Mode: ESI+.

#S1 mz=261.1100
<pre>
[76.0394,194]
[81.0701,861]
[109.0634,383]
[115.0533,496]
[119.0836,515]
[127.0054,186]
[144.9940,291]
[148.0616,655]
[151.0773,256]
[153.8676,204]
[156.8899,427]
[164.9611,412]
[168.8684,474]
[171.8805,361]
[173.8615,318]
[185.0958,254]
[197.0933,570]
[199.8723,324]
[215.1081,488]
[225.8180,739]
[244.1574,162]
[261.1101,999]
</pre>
Tentative composition C13H18NaO4+. The call may need more than this one scan. Some main peaks are unassigned, so the spectrum may be mixed.

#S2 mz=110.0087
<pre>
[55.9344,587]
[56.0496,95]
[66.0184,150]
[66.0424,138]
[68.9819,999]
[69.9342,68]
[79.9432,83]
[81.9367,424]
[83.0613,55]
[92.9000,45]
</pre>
Reads as inorganic or metal-containing ion.

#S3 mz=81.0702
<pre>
[41.0390,999] C3H5+ loss of C3H4
[53.0391,614] C4H5+ loss of C2H4
[54.0343,54]
[55.0542,182] C4H7+ loss of C2H2
[62.9635,178]
[62.9820,72]
[65.0388,94] C5H5+ loss of CH4
[66.0475,145]
[77.0384,137]
[79.0548,487]
[81.0702,445] C6H9+ precursor
</pre>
Tentative composition C6H9+.

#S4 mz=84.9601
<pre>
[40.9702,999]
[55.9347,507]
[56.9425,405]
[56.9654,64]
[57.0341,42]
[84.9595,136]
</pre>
Reads as inorganic or metal-containing ion.

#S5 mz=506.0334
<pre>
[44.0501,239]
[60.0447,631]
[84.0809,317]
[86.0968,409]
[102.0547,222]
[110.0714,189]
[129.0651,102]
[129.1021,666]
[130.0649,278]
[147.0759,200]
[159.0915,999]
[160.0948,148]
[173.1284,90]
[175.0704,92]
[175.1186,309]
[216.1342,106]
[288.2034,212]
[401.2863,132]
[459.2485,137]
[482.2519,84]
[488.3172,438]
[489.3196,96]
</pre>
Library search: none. Candidate ion formulas, none certain: C11H18N5O14P2+ (score 0.09, explains 67%). Fragments with one fitting formula: 173.1284 C8H17N2O2+, 159.0915 C10H11N2+, 147.0759 C5H11N2O3+, 130.0649 C9H8N+, 129.1021 C6H13N2O+, 110.0714 C5H8N3+, 102.0547 C4H8NO2+, 86.0968 C5H12N+, 84.0809 C5H10N+, 60.0447 C2H6NO+. Possible markers: 159.0915 (tryptophan immonium), 130.0649 (indole methylene), 110.0714 (histidine immonium).

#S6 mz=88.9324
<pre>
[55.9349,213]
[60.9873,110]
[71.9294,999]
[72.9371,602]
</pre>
Reads as inorganic or metal-containing ion.

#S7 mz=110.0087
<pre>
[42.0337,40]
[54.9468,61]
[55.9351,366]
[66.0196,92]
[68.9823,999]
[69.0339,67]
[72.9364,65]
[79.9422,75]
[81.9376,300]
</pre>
Reads as inorganic or metal-containing ion.

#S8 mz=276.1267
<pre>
[56.0496,420] C3H6N+
[58.9964,232]
[67.0546,281] C5H7+
[73.0109,289] C3H5S+
[76.0221,952] C2H6NS+
[86.0055,902] C3H4NS+
[86.9900,346] C3H3OS+
[91.0539,288] C7H7+
[93.0701,575] C7H9+
[95.0853,331] C7H11+
[97.0107,334] C5H5S+
[107.0860,189] C8H11+
[109.1003,558] C8H13+
[125.0422,211] C7H9S+
[132.0119,584] C4H6NO2S+
[135.0798,252] C9H11O+
[137.0963,399] C9H13O+
[154.1226,520] C9H16NO+
[172.1332,232] C9H18NO2+
[212.1107,999] C11H18NOS+ loss of CH2O2 + H2O
[230.1201,752] C11H20NO2S+ loss of CH2O2
[276.1248,258] C12H22NO4S+ precursor
</pre>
[M+H]+ of C12H21NO4S; best candidate, uncertain: 2-(7-carboxyheptyl)-1,3-thiazolidine-4-carboxylic acid, O=C(O)CCCCCCCC1NC(C(=O)O)CS1. Likely class: Carboxylic acids and derivatives.
Ranked candidates for C12H21NO4S [M+H]+: 61% 2-(7-carboxyheptyl)-1,3-thiazolidine-4-carboxylic acid, O=C(O)CCCCCCCC1NC(C(=O)O)CS1 | 39% not listed

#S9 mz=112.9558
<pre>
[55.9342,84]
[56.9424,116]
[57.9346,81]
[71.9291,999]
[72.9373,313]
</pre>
Reads as inorganic or metal-containing ion.

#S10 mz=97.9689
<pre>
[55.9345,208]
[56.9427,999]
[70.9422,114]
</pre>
Reads as inorganic or metal-containing ion.

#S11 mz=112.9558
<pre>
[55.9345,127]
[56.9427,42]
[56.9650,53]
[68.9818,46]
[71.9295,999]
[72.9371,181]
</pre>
Reads as inorganic or metal-containing ion.

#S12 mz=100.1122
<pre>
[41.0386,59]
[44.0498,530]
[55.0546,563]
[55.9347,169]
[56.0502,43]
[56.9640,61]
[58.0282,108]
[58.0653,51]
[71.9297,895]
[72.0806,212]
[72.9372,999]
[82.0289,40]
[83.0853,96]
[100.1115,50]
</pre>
Likely formula C6H13N ([M+H]+, ion C6H14N+). Some main peaks are unassigned, so the spectrum may be mixed.

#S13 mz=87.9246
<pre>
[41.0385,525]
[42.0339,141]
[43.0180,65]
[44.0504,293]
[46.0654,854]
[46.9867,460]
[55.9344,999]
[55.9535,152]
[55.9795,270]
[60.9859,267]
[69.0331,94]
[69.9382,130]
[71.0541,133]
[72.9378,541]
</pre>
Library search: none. Formula: undetermined.

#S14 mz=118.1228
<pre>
[44.0502,706] C2H6N+ loss of C4H10O
[45.0342,349] C2H5O+ loss of C4H11N
[46.0660,73] C2H8N+ loss of C4H8O
[58.0655,999] C3H8N+ loss of C3H8O
[59.0734,806]
[67.9350,55]
[71.9300,111]
[72.0811,405] C4H10N+ loss of C2H6O
[72.9370,210]
[74.0968,210] C4H12N+ loss of C2H4O
[89.9317,44]
[100.1124,184] C6H14N+ loss of H2O
[118.1227,142] C6H16NO+ precursor
</pre>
[M+H]+ of C6H15NO, probably N,N-Diethylethanolamine, CCN(CC)CCO. Likely class: Organonitrogen compounds.
Ranked candidates for C6H15NO [M+H]+: 79% N,N-Diethylethanolamine, CCN(CC)CCO | 21% not listed

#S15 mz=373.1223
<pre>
[86.0958,45] C5H12N+
[132.0808,149] C9H10N+
[133.0870,22]
[150.0912,422] C9H12NO+
[151.0988,68] C9H13NO+•
[157.1334,57]
[355.1103,536] C19H19N2O3S+ loss of H2O
[356.1135,31]
[373.1215,999] C19H21N2O4S+ precursor
</pre>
[M+H]+ of C19H20N2O4S, probably Hydroxypioglitazone, CC(O)c1ccc(CCOc2ccc(CC3SC(=O)NC3=O)cc2)nc1. Likely class: Phenol ethers.
Ranked candidates for C19H20N2O4S [M+H]+: 84% Hydroxypioglitazone, CC(O)c1ccc(CCOc2ccc(CC3SC(=O)NC3=O)cc2)nc1 | 6% CCc1ccc(C(O)COc2ccc(CC3SC(=O)NC3=O)cc2)nc1 | 10% not listed

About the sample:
Organism or sample type: Homo sapiens
Mass spectrometer: 6545 Q-TOF LC/MS
Dose: 50 uL injection
Title: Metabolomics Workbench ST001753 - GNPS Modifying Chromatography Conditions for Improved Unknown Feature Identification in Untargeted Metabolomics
